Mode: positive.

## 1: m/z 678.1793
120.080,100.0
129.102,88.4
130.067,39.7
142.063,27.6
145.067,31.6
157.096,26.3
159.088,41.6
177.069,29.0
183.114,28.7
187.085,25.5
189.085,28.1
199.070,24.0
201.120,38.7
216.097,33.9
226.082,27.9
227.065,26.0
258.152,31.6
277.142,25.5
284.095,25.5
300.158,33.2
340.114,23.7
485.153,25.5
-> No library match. Formula: undetermined. RT 359 s.

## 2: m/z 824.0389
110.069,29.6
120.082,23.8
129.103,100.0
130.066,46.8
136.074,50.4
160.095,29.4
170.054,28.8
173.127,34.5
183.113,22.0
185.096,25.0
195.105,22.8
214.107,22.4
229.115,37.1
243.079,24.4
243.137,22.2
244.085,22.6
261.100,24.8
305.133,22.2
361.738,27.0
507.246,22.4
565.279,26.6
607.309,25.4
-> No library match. Formula: undetermined. By mass alone: 170.054 C6H8N3O3+, 130.066 C9H8N+. Commonly read as 130.066 (indole methylene), though other structures fit. RT 391 s.

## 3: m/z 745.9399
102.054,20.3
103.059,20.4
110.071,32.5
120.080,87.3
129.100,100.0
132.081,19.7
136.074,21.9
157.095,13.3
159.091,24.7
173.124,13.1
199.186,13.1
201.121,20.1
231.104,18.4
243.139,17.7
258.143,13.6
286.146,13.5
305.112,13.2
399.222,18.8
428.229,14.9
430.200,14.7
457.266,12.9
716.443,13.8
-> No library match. Formula: undetermined. By mass alone: 132.081 C9H10N+, 102.054 C4H8NO2+. RT 392 s.

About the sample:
Source: Homo sapiens
MS platform: maXis
Study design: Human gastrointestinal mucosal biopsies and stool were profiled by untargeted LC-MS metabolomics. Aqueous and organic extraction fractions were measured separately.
Method: aqueous extract, maXis
Material: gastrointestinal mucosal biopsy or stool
Dataset: Human dataset
